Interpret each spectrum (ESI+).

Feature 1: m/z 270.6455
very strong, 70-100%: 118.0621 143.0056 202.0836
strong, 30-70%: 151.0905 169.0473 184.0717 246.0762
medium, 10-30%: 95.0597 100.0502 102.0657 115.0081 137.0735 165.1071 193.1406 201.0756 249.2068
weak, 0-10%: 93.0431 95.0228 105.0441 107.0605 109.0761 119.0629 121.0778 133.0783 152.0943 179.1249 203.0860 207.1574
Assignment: No confident formula. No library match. Elutes at 3.8 min.

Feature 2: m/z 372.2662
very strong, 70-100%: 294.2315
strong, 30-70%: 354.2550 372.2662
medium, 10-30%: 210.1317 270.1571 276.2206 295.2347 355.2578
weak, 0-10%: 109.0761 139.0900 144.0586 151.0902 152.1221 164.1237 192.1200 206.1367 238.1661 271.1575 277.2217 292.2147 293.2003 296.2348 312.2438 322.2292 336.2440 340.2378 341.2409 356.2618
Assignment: Mass differences fit H2O to 354.2550. Formula candidates: C22H34N3O2+, score 0.71. Top candidate: [M+H]+ of C22H33N3O2. If C22H34N3O2+: main product ions: 354.2550 C22H32N3O+, 340.2378 C21H30N3O+, 336.2440 C22H30N3+, 322.2292 C21H28N3+, 293.2003 C20H25N2+. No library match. Elutes at 3.7 min.

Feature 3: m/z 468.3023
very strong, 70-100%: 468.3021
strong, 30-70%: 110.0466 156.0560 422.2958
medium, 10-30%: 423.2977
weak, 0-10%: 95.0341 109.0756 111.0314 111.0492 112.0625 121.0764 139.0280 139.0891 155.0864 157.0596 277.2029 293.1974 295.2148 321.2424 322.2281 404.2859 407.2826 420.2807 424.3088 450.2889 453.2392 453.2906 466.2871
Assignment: Mass differences fit H2O to 450.2889, CH2O2 to 422.2958. Small ions: 155.0864 C12H11+, 109.0756 C6H9N2+. Formula candidates: C23H42N5O3S+, score 0.18. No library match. Elutes at 3.4 min.

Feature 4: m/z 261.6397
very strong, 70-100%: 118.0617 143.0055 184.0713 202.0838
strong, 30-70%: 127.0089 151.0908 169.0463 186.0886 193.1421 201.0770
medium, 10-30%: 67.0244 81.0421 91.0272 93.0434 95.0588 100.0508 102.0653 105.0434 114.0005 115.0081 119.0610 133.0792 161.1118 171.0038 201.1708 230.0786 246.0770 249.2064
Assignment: No confident formula. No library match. Elutes at 3.8 min.

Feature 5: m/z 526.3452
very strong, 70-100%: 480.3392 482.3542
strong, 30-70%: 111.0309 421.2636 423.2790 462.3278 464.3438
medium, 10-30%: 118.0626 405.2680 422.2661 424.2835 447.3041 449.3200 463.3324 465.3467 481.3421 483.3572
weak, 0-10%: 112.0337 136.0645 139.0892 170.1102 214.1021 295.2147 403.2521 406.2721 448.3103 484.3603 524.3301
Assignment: Mass differences fit CO2 to 482.3542, CH2O2 to 480.3392, CH2O2 + H2O to 462.3278. No confident formula. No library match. Elutes at 3.5 min.

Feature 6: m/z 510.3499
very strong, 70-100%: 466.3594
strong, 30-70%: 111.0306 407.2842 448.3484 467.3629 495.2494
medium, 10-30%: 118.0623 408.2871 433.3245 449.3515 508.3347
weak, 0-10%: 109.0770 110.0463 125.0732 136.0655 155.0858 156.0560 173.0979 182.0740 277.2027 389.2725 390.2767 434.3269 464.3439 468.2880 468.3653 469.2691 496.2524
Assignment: Mass differences fit CO2 to 466.3594. Small ions: 155.0858 C12H11+. No confident formula. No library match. Elutes at 3.6 min.

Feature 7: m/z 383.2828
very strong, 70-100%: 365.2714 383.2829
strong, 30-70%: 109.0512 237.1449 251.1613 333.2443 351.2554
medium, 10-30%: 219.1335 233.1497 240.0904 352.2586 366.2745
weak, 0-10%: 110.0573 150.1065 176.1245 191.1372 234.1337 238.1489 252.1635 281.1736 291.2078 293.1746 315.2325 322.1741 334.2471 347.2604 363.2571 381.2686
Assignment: Mass differences fit H2O to 365.2714, CH4O to 351.2554. No confident formula. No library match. Elutes at 3.7 min.

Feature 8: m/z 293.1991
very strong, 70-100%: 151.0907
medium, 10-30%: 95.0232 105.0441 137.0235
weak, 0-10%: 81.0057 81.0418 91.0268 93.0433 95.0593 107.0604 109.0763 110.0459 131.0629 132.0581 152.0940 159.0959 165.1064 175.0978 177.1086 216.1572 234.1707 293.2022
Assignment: Small ions: 105.0441 C6H5N2+. No confident formula. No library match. Elutes at 3.4 min.

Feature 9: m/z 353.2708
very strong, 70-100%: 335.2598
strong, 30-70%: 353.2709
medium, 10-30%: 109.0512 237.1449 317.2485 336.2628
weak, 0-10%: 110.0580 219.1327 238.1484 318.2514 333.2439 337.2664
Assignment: Mass differences fit H2O to 335.2598, 2 H2O to 317.2485. Formula candidates: C21H37O4+, score 0.82. Top candidate: [M+H]+ of C21H36O4. If C21H37O4+: fragment formulas: 335.2598 C21H35O3+, 317.2485 C21H33O2+. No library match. Elutes at 3.7 min.

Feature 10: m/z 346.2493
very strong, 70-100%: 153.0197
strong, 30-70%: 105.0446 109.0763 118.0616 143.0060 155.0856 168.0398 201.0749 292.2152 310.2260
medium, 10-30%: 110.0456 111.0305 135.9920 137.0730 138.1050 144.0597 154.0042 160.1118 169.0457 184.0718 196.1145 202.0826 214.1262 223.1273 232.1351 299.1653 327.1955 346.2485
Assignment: Small ions: 160.1118 C11H14N+, 155.0856 C12H11+, 109.0763 C6H9N2+, 105.0446 C6H5N2+. No confident formula. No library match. Elutes at 3.4 min.

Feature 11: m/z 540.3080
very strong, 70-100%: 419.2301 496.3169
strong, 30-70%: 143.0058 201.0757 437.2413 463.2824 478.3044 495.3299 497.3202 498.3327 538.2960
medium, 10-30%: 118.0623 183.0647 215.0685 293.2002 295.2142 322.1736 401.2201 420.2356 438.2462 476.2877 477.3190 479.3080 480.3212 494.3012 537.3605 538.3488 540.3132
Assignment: Mass differences fit CO2 to 496.3169, CH2O2 to 494.3012. No confident formula. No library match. Elutes at 3.7 min.

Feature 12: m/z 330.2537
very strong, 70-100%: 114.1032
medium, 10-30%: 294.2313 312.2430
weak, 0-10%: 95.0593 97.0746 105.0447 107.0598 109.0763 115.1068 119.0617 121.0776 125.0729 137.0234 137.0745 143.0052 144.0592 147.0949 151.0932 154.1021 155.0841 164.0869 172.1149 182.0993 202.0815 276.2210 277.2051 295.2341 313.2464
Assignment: Mass differences fit H2O to 312.2430, 2 H2O to 294.2313. Small ions: 109.0763 C6H9N2+. Formula candidates: C20H32N3O+, score 0.42. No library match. Elutes at 3.5 min.

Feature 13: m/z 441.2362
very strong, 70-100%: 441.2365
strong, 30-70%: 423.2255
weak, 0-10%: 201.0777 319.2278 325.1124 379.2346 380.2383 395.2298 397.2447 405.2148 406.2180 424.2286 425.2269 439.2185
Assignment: Mass differences fit H2O to 423.2255, 2 H2O to 405.2148. Formula candidates: C23H34N2NaO5+, score 0.21. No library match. Elutes at 3.6 min.

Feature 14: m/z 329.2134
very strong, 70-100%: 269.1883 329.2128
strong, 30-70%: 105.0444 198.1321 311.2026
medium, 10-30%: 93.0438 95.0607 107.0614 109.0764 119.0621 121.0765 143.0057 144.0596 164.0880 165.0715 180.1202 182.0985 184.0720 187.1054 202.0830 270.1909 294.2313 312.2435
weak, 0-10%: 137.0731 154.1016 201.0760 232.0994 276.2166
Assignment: Mass differences fit H2O to 311.2026. Small ions: 121.0765 C7H9N2+, 109.0764 C6H9N2+, 105.0444 C6H5N2+, 95.0607 C5H7N2+. No confident formula. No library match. Elutes at 3.7 min.

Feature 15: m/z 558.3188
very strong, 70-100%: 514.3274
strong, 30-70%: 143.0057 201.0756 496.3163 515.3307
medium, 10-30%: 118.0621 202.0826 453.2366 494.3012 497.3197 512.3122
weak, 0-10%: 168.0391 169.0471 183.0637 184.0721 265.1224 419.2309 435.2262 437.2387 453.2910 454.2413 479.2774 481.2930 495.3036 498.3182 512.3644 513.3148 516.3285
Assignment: Mass differences fit CO2 to 514.3274, CH2O2 to 512.3122, CH2O2 + H2O to 494.3012. No confident formula. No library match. Elutes at 3.4 min.

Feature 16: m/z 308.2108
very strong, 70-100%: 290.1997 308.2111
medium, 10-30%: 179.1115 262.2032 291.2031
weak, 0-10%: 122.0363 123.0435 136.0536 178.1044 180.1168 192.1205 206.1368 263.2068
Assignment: Mass differences fit H2O to 290.1997. Formula candidates: C13H31N3O3P+, score 0.12. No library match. Elutes at 3.5 min.

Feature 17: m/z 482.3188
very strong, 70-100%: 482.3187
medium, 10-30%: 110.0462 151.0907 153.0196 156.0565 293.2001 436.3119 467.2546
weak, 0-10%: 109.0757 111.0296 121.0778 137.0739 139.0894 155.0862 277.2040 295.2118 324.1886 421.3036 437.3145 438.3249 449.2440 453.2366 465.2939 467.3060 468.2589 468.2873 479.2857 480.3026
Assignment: Mass differences fit CH2O2 to 436.3119. Small ions: 155.0862 C12H11+, 109.0757 C6H9N2+. Formula candidates: C24H44N5O3S+, score 0.14. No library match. Elutes at 3.6 min.

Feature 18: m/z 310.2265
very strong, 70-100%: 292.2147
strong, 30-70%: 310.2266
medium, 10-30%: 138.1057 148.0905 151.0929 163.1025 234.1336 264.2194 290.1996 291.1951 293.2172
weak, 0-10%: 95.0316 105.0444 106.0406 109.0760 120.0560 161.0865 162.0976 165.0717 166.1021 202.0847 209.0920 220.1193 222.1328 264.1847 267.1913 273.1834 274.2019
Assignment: Mass differences fit H2O to 292.2147, CH2O2 to 264.2194. No confident formula. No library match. Elutes at 3.4 min.

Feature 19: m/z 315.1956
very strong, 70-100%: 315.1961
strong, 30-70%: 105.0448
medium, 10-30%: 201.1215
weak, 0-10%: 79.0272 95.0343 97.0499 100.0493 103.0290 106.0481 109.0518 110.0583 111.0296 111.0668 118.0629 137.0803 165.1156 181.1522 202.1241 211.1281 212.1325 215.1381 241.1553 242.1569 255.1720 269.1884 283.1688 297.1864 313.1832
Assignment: Best ion formula, uncertain: C20H27O3+. This scan alone may not settle the call. Elutes at 3.5 min.

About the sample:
Study organism: Several mushrooms species
Instrument: impact HD
Study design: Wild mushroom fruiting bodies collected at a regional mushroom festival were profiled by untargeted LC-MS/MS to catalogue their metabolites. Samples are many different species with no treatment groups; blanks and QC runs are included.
Material: mushroom fruiting body tissue
Setting: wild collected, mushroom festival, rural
Extract: methanol
Title: Mount Pisgah Mushrooms 2019 Samples
Keywords: Mushrooms, Mount Pisgah
Accession: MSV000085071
